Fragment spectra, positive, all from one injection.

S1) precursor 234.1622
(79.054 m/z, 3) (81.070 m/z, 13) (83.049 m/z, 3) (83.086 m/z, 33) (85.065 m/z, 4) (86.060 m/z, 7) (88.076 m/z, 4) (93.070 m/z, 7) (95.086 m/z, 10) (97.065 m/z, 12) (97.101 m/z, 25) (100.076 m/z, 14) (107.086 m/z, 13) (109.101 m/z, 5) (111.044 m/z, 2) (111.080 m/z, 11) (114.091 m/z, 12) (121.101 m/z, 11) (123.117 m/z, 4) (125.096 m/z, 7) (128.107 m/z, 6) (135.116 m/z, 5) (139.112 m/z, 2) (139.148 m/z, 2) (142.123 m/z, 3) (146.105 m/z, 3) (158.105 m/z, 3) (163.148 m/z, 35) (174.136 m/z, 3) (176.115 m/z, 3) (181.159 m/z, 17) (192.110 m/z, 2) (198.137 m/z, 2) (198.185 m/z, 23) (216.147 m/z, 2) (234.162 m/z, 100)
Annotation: Tentative composition C12H25ClNO+. (p = 0.79). Retention time: 9.8 min.
Peak formulas, by exact mass: 79.054: C6H7+ | 81.070: C6H9+ | 83.049: C5H7O+ | 83.086: C6H11+ | 85.065: C5H9O+ | 86.060: C4H8NO+ | 88.076: C4H10NO+ | 93.070: C7H9+ | 95.086: C7H11+ | 97.065: C6H9O+ | 97.101: C7H13+ | 100.076: C5H10NO+ | 107.086: C8H11+ | 109.101: C8H13+ | 111.080: C7H11O+ | 114.091: C6H12NO+ | 123.117: C9H15+ | 128.107: C7H14NO+ | 139.148: C10H19+ | 142.123: C8H16NO+ | 198.185: C12H24NO+ | 234.162: C12H25ClNO+ (precursor)

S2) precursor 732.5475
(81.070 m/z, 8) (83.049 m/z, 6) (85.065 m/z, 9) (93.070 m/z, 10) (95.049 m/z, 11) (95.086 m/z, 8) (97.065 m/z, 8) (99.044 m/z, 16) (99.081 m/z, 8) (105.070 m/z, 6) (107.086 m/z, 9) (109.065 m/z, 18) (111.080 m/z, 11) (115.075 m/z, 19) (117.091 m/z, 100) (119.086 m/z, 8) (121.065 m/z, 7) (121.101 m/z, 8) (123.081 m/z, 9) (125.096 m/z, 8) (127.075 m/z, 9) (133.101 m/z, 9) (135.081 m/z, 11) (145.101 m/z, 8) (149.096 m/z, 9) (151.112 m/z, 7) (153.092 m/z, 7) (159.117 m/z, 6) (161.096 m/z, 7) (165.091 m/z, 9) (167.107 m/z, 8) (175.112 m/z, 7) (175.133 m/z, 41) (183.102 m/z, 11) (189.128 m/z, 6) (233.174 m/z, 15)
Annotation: [M+NH4]+ of C36H74O13; best candidate, uncertain: PPG (12), CC(O)COC(C)COC(C)COC(C)COC(C)COC(C)COC(C)COC(C)COC(C)COC(C)COC(C)COC(C)CO. Likely class: Organooxygen compounds. A better scan would help confirm this. (p = 0.63). Retention time: 9.9 min.
Peak formulas, by exact mass: 81.070: C6H9+ | 83.049: C5H7O+ | 85.065: C5H9O+ | 93.070: C7H9+ | 95.049: C6H7O+ | 95.086: C7H11+ | 97.065: C6H9O+ | 99.044: C5H7O2+ | 99.081: C6H11O+ | 105.070: C8H9+ | 107.086: C8H11+ | 109.065: C7H9O+ | 111.080: C7H11O+ | 115.075: C6H11O2+ | 117.091: C6H13O2+ | 119.086: C9H11+ | 127.075: C7H11O2+ | 151.112: C10H15O+ | 153.092: C9H13O2+ | 159.117: C12H15+ | 161.096: C11H13O+ | 165.091: C10H13O2+ | 167.107: C10H15O2+ | 175.112: C12H15O+ | 175.133: C9H19O3+ | 183.102: C10H15O3+ | 189.128: C13H17O+ | 233.174: C12H25O4+
Ranked candidates for C36H74O13 [M+NH4]+: PPG (12), CC(O)COC(C)COC(C)COC(C)COC(C)COC(C)COC(C)COC(C)COC(C)COC(C)COC(C)COC(C)CO: 0.63 | OCCCOCCCOCCCOCCCOCCCOCCCOCCCOCCCOCCCOCCCOCCCOCCCO: 0.04 | not listed: 0.33

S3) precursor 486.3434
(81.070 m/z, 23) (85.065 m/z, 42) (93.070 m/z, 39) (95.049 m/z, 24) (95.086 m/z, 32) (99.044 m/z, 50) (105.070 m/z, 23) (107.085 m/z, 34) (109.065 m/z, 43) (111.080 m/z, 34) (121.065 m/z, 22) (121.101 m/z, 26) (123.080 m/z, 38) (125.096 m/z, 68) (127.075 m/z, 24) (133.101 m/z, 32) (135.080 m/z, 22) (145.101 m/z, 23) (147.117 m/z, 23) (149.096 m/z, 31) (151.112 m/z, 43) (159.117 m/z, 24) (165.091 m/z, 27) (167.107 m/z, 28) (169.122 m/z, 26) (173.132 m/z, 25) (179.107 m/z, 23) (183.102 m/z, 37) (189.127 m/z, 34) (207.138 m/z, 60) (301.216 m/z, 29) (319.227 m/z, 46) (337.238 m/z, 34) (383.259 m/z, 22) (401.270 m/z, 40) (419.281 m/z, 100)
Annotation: C26H48NO7+; most likely C26H44O7 as [M+NH4]+. No structure assigned. (p = 0.92). Retention time: 9.8 min.
Peak formulas, by exact mass: 81.070: C6H9+ | 85.065: C5H9O+ | 93.070: C7H9+ | 95.049: C6H7O+ | 95.086: C7H11+ | 99.044: C5H7O2+ | 105.070: C8H9+ | 107.085: C8H11+ | 109.065: C7H9O+ | 111.080: C7H11O+ | 127.075: C7H11O2+ | 147.117: C11H15+ | 151.112: C10H15O+ | 159.117: C12H15+ | 165.091: C10H13O2+ | 167.107: C10H15O2+ | 169.122: C10H17O2+ | 173.132: C13H17+ | 179.107: C11H15O2+ | 183.102: C10H15O3+ | 189.127: C13H17O+ | 207.138: C13H19O2+ | 337.238: C20H33O4+ | 383.259: C25H35O3+ | 401.270: C25H37O4+

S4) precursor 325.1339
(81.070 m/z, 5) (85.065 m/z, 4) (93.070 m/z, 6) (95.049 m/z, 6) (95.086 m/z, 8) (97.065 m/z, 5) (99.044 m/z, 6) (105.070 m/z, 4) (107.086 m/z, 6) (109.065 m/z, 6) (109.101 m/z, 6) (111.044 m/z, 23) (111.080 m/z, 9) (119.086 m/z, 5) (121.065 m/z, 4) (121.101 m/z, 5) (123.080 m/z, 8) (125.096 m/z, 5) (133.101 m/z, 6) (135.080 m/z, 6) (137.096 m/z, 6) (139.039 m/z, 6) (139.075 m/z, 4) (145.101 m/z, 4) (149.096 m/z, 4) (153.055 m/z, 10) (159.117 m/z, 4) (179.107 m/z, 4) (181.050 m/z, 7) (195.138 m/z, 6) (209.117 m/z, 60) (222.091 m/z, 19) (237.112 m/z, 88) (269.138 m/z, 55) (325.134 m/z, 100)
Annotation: By mass alone: 119.086 C9H11+, 111.080 C7H11O+, 111.044 C6H7O2+, 109.101 C8H13+, 109.065 C7H9O+, 107.086 C8H11+, 105.070 C8H9+, 99.044 C5H7O2+, 97.065 C6H9O+, 95.086 C7H11+, 95.049 C6H7O+, 93.070 C7H9+, 81.070 C6H9+. Retention time: 9.8 min.

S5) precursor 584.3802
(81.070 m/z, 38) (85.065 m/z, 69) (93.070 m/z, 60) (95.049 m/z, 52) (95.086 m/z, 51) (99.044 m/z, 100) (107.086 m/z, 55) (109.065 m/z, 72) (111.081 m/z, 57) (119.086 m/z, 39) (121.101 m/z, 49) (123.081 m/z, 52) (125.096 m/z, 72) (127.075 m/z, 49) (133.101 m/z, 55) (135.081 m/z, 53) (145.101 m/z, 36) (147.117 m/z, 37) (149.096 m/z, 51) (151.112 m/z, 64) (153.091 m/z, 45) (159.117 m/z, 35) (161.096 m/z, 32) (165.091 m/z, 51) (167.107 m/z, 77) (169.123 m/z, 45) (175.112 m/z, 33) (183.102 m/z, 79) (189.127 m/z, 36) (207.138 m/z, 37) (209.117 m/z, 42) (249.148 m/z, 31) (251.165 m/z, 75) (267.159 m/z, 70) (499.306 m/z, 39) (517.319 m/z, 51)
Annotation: Tentative composition C31H54NO9+. (p = 0.64). Retention time: 9.8 min.
Peak formulas, by exact mass: 81.070: C6H9+ | 85.065: C5H9O+ | 93.070: C7H9+ | 95.049: C6H7O+ | 95.086: C7H11+ | 99.044: C5H7O2+ | 107.086: C8H11+ | 109.065: C7H9O+ | 111.081: C7H11O+ | 119.086: C9H11+ | 127.075: C7H11O2+ | 147.117: C11H15+ | 151.112: C10H15O+ | 153.091: C9H13O2+ | 159.117: C12H15+ | 161.096: C11H13O+ | 165.091: C10H13O2+ | 167.107: C10H15O2+ | 169.123: C10H17O2+ | 175.112: C12H15O+ | 183.102: C10H15O3+ | 189.127: C13H17O+ | 207.138: C13H19O2+ | 209.117: C12H17O3+ | 249.148: C15H21O3+ | 251.165: C15H23O3+ | 267.159: C15H23O4+ | 499.306: C30H43O6+

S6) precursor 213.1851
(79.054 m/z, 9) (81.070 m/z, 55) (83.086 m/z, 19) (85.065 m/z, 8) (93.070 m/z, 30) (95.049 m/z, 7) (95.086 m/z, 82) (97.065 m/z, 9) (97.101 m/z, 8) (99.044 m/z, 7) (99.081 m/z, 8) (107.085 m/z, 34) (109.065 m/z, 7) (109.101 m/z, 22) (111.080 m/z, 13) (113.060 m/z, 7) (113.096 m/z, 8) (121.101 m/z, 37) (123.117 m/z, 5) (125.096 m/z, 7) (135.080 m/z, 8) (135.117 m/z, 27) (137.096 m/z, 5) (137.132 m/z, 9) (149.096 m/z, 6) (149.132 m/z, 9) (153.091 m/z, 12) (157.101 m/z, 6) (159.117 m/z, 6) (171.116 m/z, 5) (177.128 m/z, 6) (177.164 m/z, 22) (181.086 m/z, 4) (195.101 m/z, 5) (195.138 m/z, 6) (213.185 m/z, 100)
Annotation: C13H25O2+; most likely C13H24O2 as [M+H]+. No structure assigned. (p = 0.89). Retention time: 9.6 min.
Peak formulas, by exact mass: 79.054: C6H7+ | 81.070: C6H9+ | 83.086: C6H11+ | 85.065: C5H9O+ | 93.070: C7H9+ | 95.049: C6H7O+ | 95.086: C7H11+ | 97.065: C6H9O+ | 97.101: C7H13+ | 99.044: C5H7O2+ | 99.081: C6H11O+ | 107.085: C8H11+ | 109.065: C7H9O+ | 109.101: C8H13+ | 111.080: C7H11O+ | 113.060: C6H9O2+ | 113.096: C7H13O+ | 123.117: C9H15+ | 135.117: C10H15+ | 137.132: C10H17+ | 149.132: C11H17+ | 177.164: C13H21+ | 213.185: C13H25O2+ (precursor)

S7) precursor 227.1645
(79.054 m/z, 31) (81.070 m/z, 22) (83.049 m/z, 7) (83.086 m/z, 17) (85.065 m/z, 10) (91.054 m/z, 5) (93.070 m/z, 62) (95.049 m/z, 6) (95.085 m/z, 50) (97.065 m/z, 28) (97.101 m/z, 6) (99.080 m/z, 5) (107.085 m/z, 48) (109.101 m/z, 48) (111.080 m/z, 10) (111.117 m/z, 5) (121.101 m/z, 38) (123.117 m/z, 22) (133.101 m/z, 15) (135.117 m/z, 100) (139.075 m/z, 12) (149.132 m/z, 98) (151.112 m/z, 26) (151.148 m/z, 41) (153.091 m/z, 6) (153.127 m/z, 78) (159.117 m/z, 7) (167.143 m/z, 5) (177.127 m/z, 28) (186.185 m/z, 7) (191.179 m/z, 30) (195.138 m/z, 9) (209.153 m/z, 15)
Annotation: Tentatively Methyl dihydrojasmonate, CCCCCC1C(=O)CCC1CC(=O)OC or a related isomer (C13H22O3, [M+H]+). (p = 0.50). Retention time: 9.7 min.
Peak formulas, by exact mass: 79.054: C6H7+ | 81.070: C6H9+ | 83.049: C5H7O+ | 83.086: C6H11+ | 85.065: C5H9O+ | 91.054: C7H7+ | 93.070: C7H9+ | 95.049: C6H7O+ | 95.085: C7H11+ | 97.065: C6H9O+ | 97.101: C7H13+ | 99.080: C6H11O+ | 107.085: C8H11+ | 109.101: C8H13+ | 111.080: C7H11O+ | 111.117: C8H15+ | 123.117: C9H15+ | 135.117: C10H15+ | 139.075: C8H11O2+ | 149.132: C11H17+ | 151.112: C10H15O+ | 151.148: C11H19+ | 153.091: C9H13O2+ | 153.127: C10H17O+ | 159.117: C12H15+ | 167.143: C11H19O+ | 177.127: C12H17O+ | 195.138: C12H19O2+ | 209.153: C13H21O2+
Ranked candidates for C13H22O3 [M+H]+: Methyl dihydrojasmonate, CCCCCC1C(=O)CCC1CC(=O)OC: 0.44 | not listed: 0.56

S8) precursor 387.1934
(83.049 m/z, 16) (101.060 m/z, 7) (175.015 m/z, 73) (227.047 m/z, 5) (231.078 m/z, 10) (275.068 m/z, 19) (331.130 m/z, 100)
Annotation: Tentative composition C21H27N2O5+. Retention time: 9.6 min.

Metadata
Source given for the study: environmental samples
Mass spectrometer: Q Exactive
Preparation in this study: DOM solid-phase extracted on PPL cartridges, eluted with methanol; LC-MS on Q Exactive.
Setting: water depth 900 m
Material: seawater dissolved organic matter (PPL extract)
Extract: PPL solid-phase extraction, methanol
Title: DOM - Patagonia Fjord
